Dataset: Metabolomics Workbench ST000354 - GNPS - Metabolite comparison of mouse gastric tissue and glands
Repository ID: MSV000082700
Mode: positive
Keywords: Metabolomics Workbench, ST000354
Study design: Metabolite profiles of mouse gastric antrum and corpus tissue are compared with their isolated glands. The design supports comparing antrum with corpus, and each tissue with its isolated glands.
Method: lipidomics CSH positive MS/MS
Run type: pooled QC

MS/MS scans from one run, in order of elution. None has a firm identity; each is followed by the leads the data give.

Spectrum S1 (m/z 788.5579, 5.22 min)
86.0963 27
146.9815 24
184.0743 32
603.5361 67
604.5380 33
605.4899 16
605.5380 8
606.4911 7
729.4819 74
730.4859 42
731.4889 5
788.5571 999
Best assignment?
Main product ions: 729.4819 C41H71NaO7P+, 146.9815 C2H5NaO4P+, 86.0963 C5H12N+. Ion C44H80NNaO7P+, likely [M+Na]+ of C44H80NO7P; structure open. Estimated probability 0.87.

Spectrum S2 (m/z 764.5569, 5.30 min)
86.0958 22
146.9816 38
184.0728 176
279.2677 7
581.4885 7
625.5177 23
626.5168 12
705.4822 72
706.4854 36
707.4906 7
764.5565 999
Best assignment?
Peaks explained: 705.4822 C39H71NaO7P+, 279.2677 C19H35O+, 146.9816 C2H5NaO4P+, 86.0958 C5H12N+. Tentative composition C42H80NNaO7P+. Estimated probability 0.64.

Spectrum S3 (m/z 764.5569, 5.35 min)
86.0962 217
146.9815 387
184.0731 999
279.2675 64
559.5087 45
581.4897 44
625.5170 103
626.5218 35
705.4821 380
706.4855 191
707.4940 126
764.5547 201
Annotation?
Fragments: 705.4821 C39H71NaO7P+, 146.9815 C2H5NaO4P+, 86.0962 C5H12N+. Tentative composition C42H80NNaO7P+. Likely class: Glycerophospholipids. Estimated probability 0.85.

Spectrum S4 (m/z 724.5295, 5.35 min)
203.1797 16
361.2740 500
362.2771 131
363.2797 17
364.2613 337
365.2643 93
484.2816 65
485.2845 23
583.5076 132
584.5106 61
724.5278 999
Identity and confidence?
Peaks explained: 583.5076 C39H67O3+, 484.2816 C25H43NO6P+, 361.2740 C23H37O3+. A weak lead: PE O-36:5, C41H74NO7P, [M+H]+. Estimated probability 0.57.

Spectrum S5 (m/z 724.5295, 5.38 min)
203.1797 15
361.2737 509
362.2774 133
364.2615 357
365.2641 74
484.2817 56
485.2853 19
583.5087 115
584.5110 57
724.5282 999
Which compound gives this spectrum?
Peaks explained: 583.5087 C39H67O3+, 484.2817 C25H43NO6P+, 361.2737 C23H37O3+. A weak lead: PE O-36:5, C41H74NO7P, [M+H]+. Estimated probability 0.57.

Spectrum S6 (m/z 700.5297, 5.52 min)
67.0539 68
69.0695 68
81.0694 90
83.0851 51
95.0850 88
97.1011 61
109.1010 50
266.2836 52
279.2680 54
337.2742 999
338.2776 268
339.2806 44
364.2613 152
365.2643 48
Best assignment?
Tentative composition C39H75NO7P+. This spectrum alone may not be enough to confirm it. Estimated probability 0.63.

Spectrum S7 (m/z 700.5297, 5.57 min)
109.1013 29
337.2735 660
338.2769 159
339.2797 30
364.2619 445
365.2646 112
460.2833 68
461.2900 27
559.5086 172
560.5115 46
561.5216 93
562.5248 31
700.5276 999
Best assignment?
Assigned ions: 561.5216 C37H69O3+, 559.5086 C37H67O3+, 337.2735 C21H37O3+. A weak lead: PE O-34:3, C39H74NO7P, [M+H]+. Estimated probability 0.55.

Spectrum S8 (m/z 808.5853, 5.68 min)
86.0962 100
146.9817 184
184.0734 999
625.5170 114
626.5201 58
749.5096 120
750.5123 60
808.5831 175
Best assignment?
Tentative composition C44H84NNaO8P+. Another ion of the same compound would help confirm this. Estimated probability 0.86.

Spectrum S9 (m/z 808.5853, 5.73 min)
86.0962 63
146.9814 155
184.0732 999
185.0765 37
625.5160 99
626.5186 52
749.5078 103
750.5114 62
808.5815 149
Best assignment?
Tentative composition C44H84NNaO8P+. Another ion of the same compound would help confirm this. Estimated probability 0.66.

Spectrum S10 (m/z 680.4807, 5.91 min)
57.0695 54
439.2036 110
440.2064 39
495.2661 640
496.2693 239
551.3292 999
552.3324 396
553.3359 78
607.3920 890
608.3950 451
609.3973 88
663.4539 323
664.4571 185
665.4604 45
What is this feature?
Fragments: 663.4539 C42H64O4P+, 607.3920 C38H56O4P+, 551.3292 C34H48O4P+, 495.2661 C30H40O4P+, 439.2036 C26H32O4P+, 57.0695 C4H9+. [M+NH4]+ of C42H63O4P; probably Tris(2,4-di-tert-butylphenyl)phosphate, CC(C)(C)c1ccc(OP(=O)(Oc2ccc(C(C)(C)C)cc2C(C)(C)C)Oc2ccc(C(C)(C)C)cc2C(C)(C)C)c(C(C)(C)C)c1 or a near isomer. Estimated probability 0.86.
Ranked candidates for C42H63O4P [M+NH4]+: Tris(2,4-di-tert-butylphenyl)phosphate, CC(C)(C)c1ccc(OP(=O)(Oc2ccc(C(C)(C)C)cc2C(C)(C)C)Oc2ccc(C(C)(C)C)cc2C(C)(C)C)c(C(C)(C)C)c1: 0.40 | other: 0.60

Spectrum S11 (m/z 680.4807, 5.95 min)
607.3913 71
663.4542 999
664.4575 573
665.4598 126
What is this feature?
[M+NH4]+ of C42H63O4P, probably Tris(2,4-di-tert-butylphenyl)phosphate, CC(C)(C)c1ccc(OP(=O)(Oc2ccc(C(C)(C)C)cc2C(C)(C)C)Oc2ccc(C(C)(C)C)cc2C(C)(C)C)c(C(C)(C)C)c1. A better scan would help confirm this. Estimated probability 0.75.
Ranked candidates for C42H63O4P [M+NH4]+: Tris(2,4-di-tert-butylphenyl)phosphate, CC(C)(C)c1ccc(OP(=O)(Oc2ccc(C(C)(C)C)cc2C(C)(C)C)Oc2ccc(C(C)(C)C)cc2C(C)(C)C)c(C(C)(C)C)c1: 0.75 | other: 0.25

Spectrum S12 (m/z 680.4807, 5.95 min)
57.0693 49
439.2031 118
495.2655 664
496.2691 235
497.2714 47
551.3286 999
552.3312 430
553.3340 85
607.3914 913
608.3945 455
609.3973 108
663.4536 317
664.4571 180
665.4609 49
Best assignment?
Main product ions: 607.3914 C38H56O4P+, 551.3286 C34H48O4P+. [M+NH4]+ of C42H63O4P; probably Tris(2,4-di-tert-butylphenyl)phosphate, CC(C)(C)c1ccc(OP(=O)(Oc2ccc(C(C)(C)C)cc2C(C)(C)C)Oc2ccc(C(C)(C)C)cc2C(C)(C)C)c(C(C)(C)C)c1 or a near isomer. Estimated probability 0.86.
Ranked candidates for C42H63O4P [M+NH4]+: Tris(2,4-di-tert-butylphenyl)phosphate, CC(C)(C)c1ccc(OP(=O)(Oc2ccc(C(C)(C)C)cc2C(C)(C)C)Oc2ccc(C(C)(C)C)cc2C(C)(C)C)c(C(C)(C)C)c1: 0.40 | other: 0.60

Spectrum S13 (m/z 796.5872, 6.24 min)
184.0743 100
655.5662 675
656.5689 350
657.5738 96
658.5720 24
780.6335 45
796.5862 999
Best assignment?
The ion is C45H83NO8P+. A better scan would help confirm this. Estimated probability 0.96.

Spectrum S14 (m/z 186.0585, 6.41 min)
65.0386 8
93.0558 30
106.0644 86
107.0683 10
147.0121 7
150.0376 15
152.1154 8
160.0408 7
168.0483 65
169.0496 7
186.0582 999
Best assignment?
Ion C8H12NO2S+, likely [M+H]+ of C8H11NO2S; structure open. Likely class: Pyridines and derivatives. A better scan would help confirm this. Estimated probability 0.93.

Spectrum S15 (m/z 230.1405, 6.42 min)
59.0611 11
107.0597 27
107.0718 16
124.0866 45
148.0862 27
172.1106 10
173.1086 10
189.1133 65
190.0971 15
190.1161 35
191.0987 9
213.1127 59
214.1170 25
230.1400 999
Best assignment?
Main product ions: 213.1127 C12H13N4+, 189.1133 C10H13N4+. Tentative composition C12H16N5+. Estimated probability 0.80.

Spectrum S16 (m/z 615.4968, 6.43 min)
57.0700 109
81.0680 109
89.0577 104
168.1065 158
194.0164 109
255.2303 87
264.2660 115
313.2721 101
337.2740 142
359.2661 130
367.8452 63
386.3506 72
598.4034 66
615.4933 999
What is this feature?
Small ions: 57.0700 C4H9+.

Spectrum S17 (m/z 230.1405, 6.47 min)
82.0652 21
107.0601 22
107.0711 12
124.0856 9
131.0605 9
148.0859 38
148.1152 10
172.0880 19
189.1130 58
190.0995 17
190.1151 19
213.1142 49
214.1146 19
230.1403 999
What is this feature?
Tentative composition C12H16N5+. A better scan would help confirm this.

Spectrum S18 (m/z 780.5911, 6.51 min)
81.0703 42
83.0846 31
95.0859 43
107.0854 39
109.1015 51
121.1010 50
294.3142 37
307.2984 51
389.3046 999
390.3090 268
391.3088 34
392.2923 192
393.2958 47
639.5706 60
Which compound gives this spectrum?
Ion C45H83NO7P+, likely [M+H]+ of C45H82NO7P; structure open. A better scan would help confirm this. Estimated probability 0.93.

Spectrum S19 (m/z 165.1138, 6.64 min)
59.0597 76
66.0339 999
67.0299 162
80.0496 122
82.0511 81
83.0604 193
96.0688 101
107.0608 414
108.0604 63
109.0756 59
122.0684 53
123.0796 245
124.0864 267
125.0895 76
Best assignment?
Ion C8H13N4+, likely [M+H]+ of C8H12N4; structure open. Estimated probability 0.86.
Ranked candidates for C8H12N4 [M+H]+: N-[(E)-ethylideneamino]-4,6-dimethylpyrimidin-2-amine, CC=NNc1nc(C)cc(C)n1: 0.06 | N-[(Z)-ethylideneamino]-2,6-dimethylpyrimidin-4-amine, CC=NNc1cc(C)nc(C)n1: 0.04 | N'-(4,6-dimethylpyrimidin-2-yl)ethanimidamide, CC(N)=Nc1nc(C)cc(C)n1: 0.03 | other: 0.87

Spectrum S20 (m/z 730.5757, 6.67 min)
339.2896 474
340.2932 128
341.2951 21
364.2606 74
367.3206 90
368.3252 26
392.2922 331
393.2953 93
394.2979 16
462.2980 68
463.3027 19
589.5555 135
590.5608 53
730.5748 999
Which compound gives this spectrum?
Main product ions: 392.2922 C20H43NO4P+, 339.2896 C21H39O3+. A weak lead: PE O-36:2, C41H80NO7P, [M+H]+. Estimated probability 0.52.

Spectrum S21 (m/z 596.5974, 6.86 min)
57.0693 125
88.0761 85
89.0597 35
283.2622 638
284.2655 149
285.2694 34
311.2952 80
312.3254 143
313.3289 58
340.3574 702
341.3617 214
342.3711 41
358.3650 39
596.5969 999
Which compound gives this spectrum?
Tentative composition C38H78NO3+. Estimated probability 0.59.

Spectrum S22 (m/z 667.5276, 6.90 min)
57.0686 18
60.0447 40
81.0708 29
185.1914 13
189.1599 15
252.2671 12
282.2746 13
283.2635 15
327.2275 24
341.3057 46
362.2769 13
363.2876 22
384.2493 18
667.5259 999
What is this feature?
Small ions: 60.0447 C2H6NO+.

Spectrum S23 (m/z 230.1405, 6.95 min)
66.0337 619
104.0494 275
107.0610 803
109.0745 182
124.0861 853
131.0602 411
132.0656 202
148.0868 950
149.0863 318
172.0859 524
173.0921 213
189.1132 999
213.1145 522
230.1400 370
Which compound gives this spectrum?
Assigned ions: 189.1132 C10H13N4+, 148.0868 C8H10N3+, 124.0861 C6H10N3+. Tentative composition C12H16N5+. Estimated probability 0.56.

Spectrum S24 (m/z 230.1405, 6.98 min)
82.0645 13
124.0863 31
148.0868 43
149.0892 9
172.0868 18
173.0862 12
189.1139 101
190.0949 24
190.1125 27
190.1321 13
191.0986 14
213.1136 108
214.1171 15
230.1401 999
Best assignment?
Fragments: 213.1136 C12H13N4+, 189.1139 C10H13N4+, 172.0868 C10H10N3+, 148.0868 C8H10N3+, 124.0863 C6H10N3+, 82.0645 C5H8N+. Tentative composition C12H16N5+. Estimated probability 0.80.

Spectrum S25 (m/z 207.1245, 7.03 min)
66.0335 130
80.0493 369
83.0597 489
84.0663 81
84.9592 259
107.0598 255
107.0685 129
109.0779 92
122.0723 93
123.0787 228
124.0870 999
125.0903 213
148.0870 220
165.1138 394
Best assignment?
Assigned ions: 165.1138 C8H13N4+, 124.0870 C6H10N3+, 83.0597 C4H7N2+. Ion C10H15N4O+, likely [M+H]+ of C10H14N4O; structure open. Estimated probability 0.76.

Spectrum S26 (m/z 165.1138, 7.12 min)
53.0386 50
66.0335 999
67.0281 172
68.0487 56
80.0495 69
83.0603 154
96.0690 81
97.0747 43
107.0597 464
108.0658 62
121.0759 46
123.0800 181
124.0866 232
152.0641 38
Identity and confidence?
Main product ions: 124.0866 C6H10N3+, 107.0597 C6H7N2+, 67.0281 C3H3N2+, 66.0335 C4H4N+. Ion C8H13N4+, likely [M+H]+ of C8H12N4; structure open. Estimated probability 0.86.
Ranked candidates for C8H12N4 [M+H]+: N-[(E)-ethylideneamino]-4,6-dimethylpyrimidin-2-amine, CC=NNc1nc(C)cc(C)n1: 0.06 | N-[(Z)-ethylideneamino]-2,6-dimethylpyrimidin-4-amine, CC=NNc1cc(C)nc(C)n1: 0.04 | N'-(4,6-dimethylpyrimidin-2-yl)ethanimidamide, CC(N)=Nc1nc(C)cc(C)n1: 0.03 | other: 0.87

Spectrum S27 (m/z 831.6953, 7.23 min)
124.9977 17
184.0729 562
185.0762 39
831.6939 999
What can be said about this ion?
Likely the lipid SM 42:1;O3 (C47H95N2O7P, [M+H]+). Another ion of the same compound would help confirm this. Estimated probability 0.85.

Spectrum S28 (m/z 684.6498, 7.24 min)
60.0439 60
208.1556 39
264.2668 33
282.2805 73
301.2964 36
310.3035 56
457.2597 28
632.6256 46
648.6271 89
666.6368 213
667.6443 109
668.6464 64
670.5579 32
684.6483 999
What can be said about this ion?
Main product ions: 666.6368 C42H84NO4+, 648.6271 C42H82NO3+, 60.0439 C2H6NO+. Likely the lipid Cer 42:0;O4 (C42H85NO5, [M+H]+). Estimated probability 0.76.

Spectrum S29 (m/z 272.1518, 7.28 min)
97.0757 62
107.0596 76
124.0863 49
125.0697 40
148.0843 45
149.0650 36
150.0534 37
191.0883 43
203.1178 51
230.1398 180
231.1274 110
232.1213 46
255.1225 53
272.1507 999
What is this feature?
Precursor loses C2H2O to 230.1398. Small ions: 124.0863 C6H10N3+, 107.0596 C6H7N2+, 97.0757 C5H9N2+.
